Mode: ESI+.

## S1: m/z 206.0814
93.068:2
120.082:2
128.052:8
132.040:2
144.054:2
145.066:7
146.059:100 "C9H8NO+ loss of C2H4O2"
147.016:3
147.061:9
153.069:2
174.055:46 "C10H8NO2+ loss of CH4O"
175.058:3
177.006:2
183.067:2
206.080:48 "C11H12NO3+ (precursor)"
ID: Best ion formula, uncertain: C11H12NO3+. A better scan would help confirm this. Estimated probability 0.79. RT 2.8 min.

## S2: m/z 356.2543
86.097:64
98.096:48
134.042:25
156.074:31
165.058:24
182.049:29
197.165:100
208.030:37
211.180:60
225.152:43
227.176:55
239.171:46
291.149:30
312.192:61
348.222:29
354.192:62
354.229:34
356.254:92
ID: Best ion formula, uncertain: C18H34N3O4+. RT 3.1 min.

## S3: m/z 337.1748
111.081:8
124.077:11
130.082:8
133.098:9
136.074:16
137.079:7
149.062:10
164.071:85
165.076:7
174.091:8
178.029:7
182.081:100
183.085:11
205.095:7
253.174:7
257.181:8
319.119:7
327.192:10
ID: Small ions: 133.098 C5H13N2O2+, 111.081 C7H11O+. RT 3.0 min.

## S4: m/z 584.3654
86.098:34
120.081:30 "C8H10N+"
129.103:18
132.102:14 "C6H14NO2+"
136.074:11 "C6H8N4+•"
186.125:13
199.180:13 "C11H23N2O+"
201.128:14 "C14H17O+"
213.122:28 "C10H17N2O3+"
227.174:16
229.154:100
230.161:24 "C9H20N5O2+"
581.304:23
581.824:21
582.213:13
582.295:15
582.813:15
584.369:79 "C28H50N5O8+ (precursor)"
ID: Best ion formula, uncertain: C28H50N5O8+. Estimated probability 0.60. RT 2.8 min.
Possible structures for C28H49N5O8 [M+H]+ (probability): 8% CCC(CC)NC(=O)NC(C(=O)N1CCCCC1C(=O)NC(CC(=O)O)C(=O)NC(CC(C)C)C(=O)O)C(C)(C)C; 5% CCC(C)C(NC(=O)C1CCCN1C(=O)C(NC(=O)C(CC(C)C)NC(=O)C(N)CCC(=O)O)C(C)CC)C(=O)O (in silico); 3% CCC(C)C(NC(=O)C1CCCN1C(=O)C(CC(C)C)NC(=O)C(CC(C)C)NC(=O)CCC(N)C(=O)O)C(=O)O (in silico); 84% not listed

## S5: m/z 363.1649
83.050:5 "C5H7O+"
86.097:9
87.044:100 "C4H7O2+"
105.055:17 "C4H9O3+"
132.110:5
135.082:6
135.108:5
173.081:38 "C8H13O4+ loss of C8H14O5"
174.093:8
191.091:7 "C8H15O5+ loss of C8H12O4"
192.093:5
201.068:5
255.171:5
292.177:5
307.264:10
329.111:6
361.181:13
361.215:9
ID: [M+H]+ of C16H26O9, probably CC(O)CC(=O)OC(C)CC(=O)OC(C)CC(=O)OC(C)CC(=O)O. Estimated probability 0.71. RT 3.1 min.
Possible structures for C16H26O9 [M+H]+ (probability): 71% CC(O)CC(=O)OC(C)CC(=O)OC(C)CC(=O)OC(C)CC(=O)O; 29% not listed

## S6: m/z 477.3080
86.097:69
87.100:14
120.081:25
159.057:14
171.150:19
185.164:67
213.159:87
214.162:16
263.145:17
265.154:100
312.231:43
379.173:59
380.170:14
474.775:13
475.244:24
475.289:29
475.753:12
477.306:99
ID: Small ions: 171.150 C9H19N2O+, 120.081 C8H10N+. Commonly read as 120.081 (phenylalanine immonium), though other structures fit. RT 3.0 min.

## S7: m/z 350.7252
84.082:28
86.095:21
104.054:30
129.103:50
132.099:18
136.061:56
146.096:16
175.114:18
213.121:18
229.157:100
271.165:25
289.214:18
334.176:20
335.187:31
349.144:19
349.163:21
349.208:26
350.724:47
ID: Small ions: 146.096 C10H12N+, 136.061 C5H6N5+. Commonly read as 136.061 (protonated adenine), though other structures fit. RT 2.9 min.

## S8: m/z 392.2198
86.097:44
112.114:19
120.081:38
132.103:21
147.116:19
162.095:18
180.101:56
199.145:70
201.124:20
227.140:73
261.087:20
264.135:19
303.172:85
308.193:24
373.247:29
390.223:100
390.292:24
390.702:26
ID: Small ions: 147.116 C11H15+, 120.081 C8H10N+, 86.097 C5H12N+. Commonly read as 120.081 (phenylalanine immonium), 86.097 (leucine or isoleucine immonium), though other structures fit. RT 2.8 min.

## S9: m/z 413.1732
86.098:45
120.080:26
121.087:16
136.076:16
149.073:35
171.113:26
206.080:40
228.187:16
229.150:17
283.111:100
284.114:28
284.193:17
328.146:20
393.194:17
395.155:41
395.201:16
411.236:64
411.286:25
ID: The ion is C19H29N2O6S+. A better scan would help confirm this. RT 2.9 min.

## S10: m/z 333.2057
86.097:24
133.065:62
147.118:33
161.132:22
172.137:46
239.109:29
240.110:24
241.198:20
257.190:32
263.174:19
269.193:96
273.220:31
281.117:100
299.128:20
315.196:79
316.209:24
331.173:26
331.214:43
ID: Losses from the precursor: H2O to 315.196. RT 2.8 min.

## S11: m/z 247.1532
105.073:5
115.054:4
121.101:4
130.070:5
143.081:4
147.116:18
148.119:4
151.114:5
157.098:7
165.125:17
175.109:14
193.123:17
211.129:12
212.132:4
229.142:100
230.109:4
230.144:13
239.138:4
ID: Best ion formula, uncertain: C12H23O5+. This ion alone may not settle the call. RT 3.0 min.

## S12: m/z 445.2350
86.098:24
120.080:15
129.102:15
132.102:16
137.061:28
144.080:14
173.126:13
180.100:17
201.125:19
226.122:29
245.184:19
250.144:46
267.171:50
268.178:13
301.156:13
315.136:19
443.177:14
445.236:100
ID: Small ions: 132.102 C6H14NO2+. RT 3.0 min.

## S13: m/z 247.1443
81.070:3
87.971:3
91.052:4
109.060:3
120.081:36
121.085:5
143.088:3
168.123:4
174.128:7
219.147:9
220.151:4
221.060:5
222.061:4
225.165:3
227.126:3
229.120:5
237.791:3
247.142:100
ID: Small ions: 174.128 C12H16N+, 120.081 C8H10N+, 81.070 C6H9+. Commonly read as 120.081 (phenylalanine immonium), though other structures fit. RT 2.9 min.

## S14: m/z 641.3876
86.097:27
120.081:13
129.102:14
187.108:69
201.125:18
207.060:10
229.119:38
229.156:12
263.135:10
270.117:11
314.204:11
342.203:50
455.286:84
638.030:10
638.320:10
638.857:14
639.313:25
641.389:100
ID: Small ions: 129.102 C6H13N2O+, 120.081 C8H10N+, 86.097 C5H12N+. Commonly read as 120.081 (phenylalanine immonium), 86.097 (leucine or isoleucine immonium), though other structures fit. RT 2.9 min.

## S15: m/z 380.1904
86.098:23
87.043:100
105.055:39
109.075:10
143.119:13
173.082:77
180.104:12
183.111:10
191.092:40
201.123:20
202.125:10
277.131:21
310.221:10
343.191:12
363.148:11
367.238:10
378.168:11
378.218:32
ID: Small ions: 173.082 C9H9N4+, 105.055 C4H9O3+. RT 3.1 min.

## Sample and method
Organism: Mus musculus
Instrument: maXis
Sample metadata: material: cecum; treatment: poly I:C, no Streptococcus
Dataset: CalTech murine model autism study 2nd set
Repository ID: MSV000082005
